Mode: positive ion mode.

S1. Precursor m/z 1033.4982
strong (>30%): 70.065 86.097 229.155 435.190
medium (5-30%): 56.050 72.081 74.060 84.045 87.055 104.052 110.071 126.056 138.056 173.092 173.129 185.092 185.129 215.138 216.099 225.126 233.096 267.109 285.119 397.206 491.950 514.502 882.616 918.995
Small ions: 173.129 C8H17N2O2+, 173.092 C7H13N2O3+, 126.056 C6H8NO2+, 110.071 C5H8N3+, 87.055 C3H7N2O+, 86.097 C5H12N+, 84.045 C4H6NO+, 74.060 C3H8NO+, 72.081 C4H10N+, 70.065 C4H8N+, 56.050 C3H6N+. No formula scored well. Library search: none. tR 196 s.

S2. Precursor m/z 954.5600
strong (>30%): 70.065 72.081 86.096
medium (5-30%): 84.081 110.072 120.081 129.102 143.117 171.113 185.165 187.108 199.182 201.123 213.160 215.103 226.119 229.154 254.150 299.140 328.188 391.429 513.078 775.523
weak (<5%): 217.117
Small ions: 171.113 C8H15N2O2+, 120.081 C8H10N+, 110.072 C5H8N3+, 86.096 C5H12N+, 84.081 C5H10N+, 72.081 C4H10N+, 70.065 C4H8N+. No formula scored well. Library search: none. tR 225 s.

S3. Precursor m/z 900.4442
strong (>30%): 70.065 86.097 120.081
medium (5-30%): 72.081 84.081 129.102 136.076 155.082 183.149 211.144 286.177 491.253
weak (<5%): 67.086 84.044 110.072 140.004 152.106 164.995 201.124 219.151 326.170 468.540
Small ions: 155.082 C7H11N2O2+, 136.076 C8H10NO+, 120.081 C8H10N+, 86.097 C5H12N+, 84.081 C5H10N+, 72.081 C4H10N+, 70.065 C4H8N+. No formula scored well. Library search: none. tR 242 s.

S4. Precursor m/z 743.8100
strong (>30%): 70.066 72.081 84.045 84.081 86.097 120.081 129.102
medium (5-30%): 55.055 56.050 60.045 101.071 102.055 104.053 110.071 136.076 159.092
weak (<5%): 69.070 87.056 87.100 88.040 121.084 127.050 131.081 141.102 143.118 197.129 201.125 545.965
Small ions: 159.092 C10H11N2+, 136.076 C8H10NO+, 120.081 C8H10N+, 110.071 C5H8N3+, 102.055 C4H8NO2+, 101.071 C4H9N2O+, 86.097 C5H12N+, 84.081 C5H10N+, 84.045 C4H6NO+, 72.081 C4H10N+, 70.066 C4H8N+, 60.045 C2H6NO+, 56.050 C3H6N+, 55.055 C4H7+. Tentative formulas, best first: C51H103N2+ (score 0.24, explains 57%). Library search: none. tR 278 s.

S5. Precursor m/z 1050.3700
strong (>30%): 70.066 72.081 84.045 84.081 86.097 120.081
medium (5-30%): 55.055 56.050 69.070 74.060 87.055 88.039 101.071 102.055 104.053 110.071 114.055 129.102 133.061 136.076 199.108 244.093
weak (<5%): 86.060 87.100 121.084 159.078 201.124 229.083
Small ions: 136.076 C8H10NO+, 120.081 C8H10N+, 114.055 C5H8NO2+, 110.071 C5H8N3+, 102.055 C4H8NO2+, 101.071 C4H9N2O+, 88.039 C3H6NO2+, 87.055 C3H7N2O+, 86.097 C5H12N+, 84.081 C5H10N+, 84.045 C4H6NO+, 74.060 C3H8NO+, 72.081 C4H10N+, 70.066 C4H8N+, 69.070 C5H9+, 56.050 C3H6N+, 55.055 C4H7+. No formula scored well. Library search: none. tR 290 s.

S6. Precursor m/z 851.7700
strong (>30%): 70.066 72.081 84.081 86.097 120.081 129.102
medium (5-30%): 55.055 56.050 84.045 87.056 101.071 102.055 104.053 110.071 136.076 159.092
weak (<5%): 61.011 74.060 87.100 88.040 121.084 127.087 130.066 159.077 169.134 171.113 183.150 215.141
Small ions: 159.092 C10H11N2+, 136.076 C8H10NO+, 120.081 C8H10N+, 110.071 C5H8N3+, 102.055 C4H8NO2+, 101.071 C4H9N2O+, 87.056 C3H7N2O+, 86.097 C5H12N+, 84.081 C5H10N+, 84.045 C4H6NO+, 72.081 C4H10N+, 70.066 C4H8N+, 56.050 C3H6N+, 55.055 C4H7+. No formula scored well. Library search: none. tR 292 s.

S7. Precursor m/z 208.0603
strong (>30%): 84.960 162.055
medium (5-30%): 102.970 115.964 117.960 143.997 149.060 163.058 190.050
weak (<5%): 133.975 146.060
Likely formula C10H9NO4 ([M+H]+, ion C10H10NO4+). This scan alone may not settle the call. (p = 0.89). tR 334 s.
Chance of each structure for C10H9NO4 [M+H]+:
  8% 2-(6-hydroxy-2-oxo-1,3-dihydroindol-3-yl)acetic acid, O=C(O)CC1C(=O)Nc2cc(O)ccc21
  5% 2-(7-hydroxy-2-oxo-1,3-dihydroindol-3-yl)acetic acid, O=C(O)CC1C(=O)Nc2c(O)cccc21
  4% 2-(5-hydroxy-2-oxo-1,3-dihydroindol-3-yl)acetic acid, O=C(O)CC1C(=O)Nc2ccc(O)cc21 (in silico)
  3% 2-(5,6-dihydroxy-1H-indol-3-yl)acetic acid, O=C(O)Cc1c[nH]c2cc(O)c(O)cc12
  80% not listed
Peak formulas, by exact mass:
  149.060 C9H9O2+ (CHNO2 lost)
  162.055 C9H8NO2+ (CH2O2 lost)
  190.050 C10H8NO3+ (H2O lost)

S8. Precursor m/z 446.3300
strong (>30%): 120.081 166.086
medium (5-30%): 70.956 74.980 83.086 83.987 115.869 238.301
Small ions: 120.081 C8H10N+, 83.086 C6H11+. Tentative formulas, best first: C24H48NO4S+ (score 0.38, explains 62%). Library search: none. tR 393 s.

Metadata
Sample origin: Mus musculus
Mass spectrometer: Q Exactive
Preparation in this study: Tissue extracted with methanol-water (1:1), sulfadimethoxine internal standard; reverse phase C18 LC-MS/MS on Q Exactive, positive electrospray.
Material: jejunum
Extract: methanol-water (1:1)
Method: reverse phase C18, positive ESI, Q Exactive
Title: ABX 3D Mouse Plates 1-16
MassIVE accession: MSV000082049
